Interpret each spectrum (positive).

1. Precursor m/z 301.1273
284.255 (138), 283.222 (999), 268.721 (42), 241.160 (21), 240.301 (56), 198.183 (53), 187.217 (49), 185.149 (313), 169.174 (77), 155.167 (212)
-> Ion formula C12H22NaO7+; adduct and structure open. Another ion of the same compound would help confirm this. Some main peaks are unassigned, so the spectrum may be mixed. It comes off at 2.7 min.

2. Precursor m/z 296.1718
279.146 (596, C12H23O7+), 278.312 (27), 269.162 (76, C11H25O7+), 251.150 (499, C11H23O6+), 207.124 (28), 193.985 (26), 191.092 (200, C8H15O5+), 189.990 (25), 177.113 (318, C8H17O4+), 175.098 (366, C8H15O4+), 172.117 (29), 165.113 (88, C7H17O4+), 163.097 (126, C7H15O4+), 147.066 (245, C6H11O4+), 133.087 (336, C6H13O3+), 131.071 (429, C6H11O3+), 103.076 (76, C5H11O2+), 103.039 (999, C4H7O3+)
-> Tentatively 1,4,7,10,13,16-hexaoxacyclooctadecan-2-one, O=C1COCCOCCOCCOCCOCCO1 (C12H22O7, [M+NH4]+). It comes off at 2.8 min.
Ranked candidates for C12H22O7 [M+NH4]+: 1,4,7,10,13,16-hexaoxacyclooctadecan-2-one, O=C1COCCOCCOCCOCCOCCO1, p=0.52; 2-(1,4,7,10,13-pentaoxacyclopentadec-2-yl)acetic acid, O=C(O)CC1COCCOCCOCCOCCO1, p=0.06; other, p=0.42

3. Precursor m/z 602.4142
235.119 (29), 221.139 (57, C10H21O5+), 219.123 (28), 199.126 (58), 177.113 (354, C8H17O4+), 175.097 (56, C8H15O4+), 163.097 (37), 155.100 (71), 147.066 (92, C6H11O4+), 146.095 (58), 133.086 (999, C6H13O3+), 131.071 (122, C6H11O3+), 124.081 (130), 117.092 (48, C6H13O2+), 113.060 (33), 103.076 (67, C5H11O2+), 103.039 (927, C4H7O3+), 102.068 (178)
-> Tentative composition C28H60NO12+. It comes off at 5.0 min.

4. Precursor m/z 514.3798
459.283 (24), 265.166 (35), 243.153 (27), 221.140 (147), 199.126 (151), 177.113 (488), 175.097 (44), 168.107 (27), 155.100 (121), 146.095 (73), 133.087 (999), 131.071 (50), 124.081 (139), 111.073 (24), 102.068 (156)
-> Small ions: 133.087 C6H13O3+, 131.071 C6H11O3+. Commonly read as 133.087 (polyethylene glycol unit), though other structures fit. It comes off at 7.0 min.

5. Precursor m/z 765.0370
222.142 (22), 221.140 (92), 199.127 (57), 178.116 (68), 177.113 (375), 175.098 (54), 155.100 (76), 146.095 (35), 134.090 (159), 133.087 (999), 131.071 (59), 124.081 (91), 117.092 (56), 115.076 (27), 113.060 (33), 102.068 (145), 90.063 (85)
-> Small ions: 133.087 C6H13O3+, 131.071 C6H11O3+, 117.092 C6H13O2+. Commonly read as 133.087 (polyethylene glycol unit), though other structures fit. It comes off at 7.1 min.

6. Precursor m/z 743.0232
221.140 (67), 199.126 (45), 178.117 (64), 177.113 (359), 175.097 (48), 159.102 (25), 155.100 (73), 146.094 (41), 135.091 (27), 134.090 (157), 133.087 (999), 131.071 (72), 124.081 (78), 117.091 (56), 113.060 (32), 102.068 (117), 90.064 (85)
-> Small ions: 133.087 C6H13O3+, 131.071 C6H11O3+, 117.091 C6H13O2+. Commonly read as 133.087 (polyethylene glycol unit), though other structures fit. It comes off at 7.1 min.

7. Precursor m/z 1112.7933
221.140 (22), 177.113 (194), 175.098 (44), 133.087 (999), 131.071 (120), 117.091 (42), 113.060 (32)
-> Small ions: 133.087 C6H13O3+, 131.071 C6H11O3+. Commonly read as 133.087 (polyethylene glycol unit), though other structures fit. It comes off at 7.4 min.

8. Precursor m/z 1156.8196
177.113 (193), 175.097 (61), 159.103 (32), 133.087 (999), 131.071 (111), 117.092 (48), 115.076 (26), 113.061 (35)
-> Small ions: 133.087 C6H13O3+, 131.071 C6H11O3+. Commonly read as 133.087 (polyethylene glycol unit), though other structures fit. It comes off at 7.4 min.

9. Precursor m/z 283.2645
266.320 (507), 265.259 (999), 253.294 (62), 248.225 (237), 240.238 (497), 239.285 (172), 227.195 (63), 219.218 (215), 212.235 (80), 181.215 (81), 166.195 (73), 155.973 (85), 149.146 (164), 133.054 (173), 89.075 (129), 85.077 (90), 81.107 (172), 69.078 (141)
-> C18H35O2+; most likely C18H34O2 as [M+H]+. No structure assigned. Some main peaks are unassigned, so the spectrum may be mixed. It comes off at 9.4 min.

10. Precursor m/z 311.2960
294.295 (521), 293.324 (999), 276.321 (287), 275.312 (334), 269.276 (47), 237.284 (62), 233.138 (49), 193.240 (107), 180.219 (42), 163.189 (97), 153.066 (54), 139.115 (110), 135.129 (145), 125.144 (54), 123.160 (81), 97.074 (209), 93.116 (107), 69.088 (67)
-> Tentative composition C20H39O2+. Some main peaks are unassigned, so the spectrum may be mixed. It comes off at 11.3 min.

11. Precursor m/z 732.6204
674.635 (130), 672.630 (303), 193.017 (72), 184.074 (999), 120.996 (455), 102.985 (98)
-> Tentative formulas, best first: C42H86NO6S+, score 0.08. It comes off at 25.5 min.

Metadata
Source: Homo sapiens
Instrument: LTQ Orbitrap Velos
Study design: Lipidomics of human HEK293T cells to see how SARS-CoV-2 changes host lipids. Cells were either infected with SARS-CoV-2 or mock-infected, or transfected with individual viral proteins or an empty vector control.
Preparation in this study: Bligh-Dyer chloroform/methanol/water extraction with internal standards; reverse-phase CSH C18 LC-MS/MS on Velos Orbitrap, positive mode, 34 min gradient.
This injection: time: 48 h; treatment: viral protein NSP11 plasmid; strain: HEK293T; material: cells
Title: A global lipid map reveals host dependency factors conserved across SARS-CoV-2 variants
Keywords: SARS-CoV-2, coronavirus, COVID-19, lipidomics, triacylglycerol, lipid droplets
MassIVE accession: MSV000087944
